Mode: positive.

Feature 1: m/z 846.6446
67.0543  999 <C5H7+>
69.0699  291 <C5H9+>
79.0541  358 <C6H7+>
81.0698  979 <C6H9+>
83.0854  309 <C6H11+>
91.0540  325 <C7H7+>
93.0698  465 <C7H9+>
95.0854  756 <C7H11+>
105.0697  222 <C8H9+>
107.0854  244 <C8H11+>
109.1010  798 <C8H13+>
117.0698  181 <C9H9+>
119.0856  286 <C9H11+>
121.1010  301
123.1166  161
131.0852  191 <C10H11+>
133.1012  226 <C10H13+>
135.1165  229 <C10H15+>
491.3729  323 <C30H51O5+>
548.4761  195
549.4784  227
574.4875  134
Ion formula probably C50H88NO9+. CE 27.5.
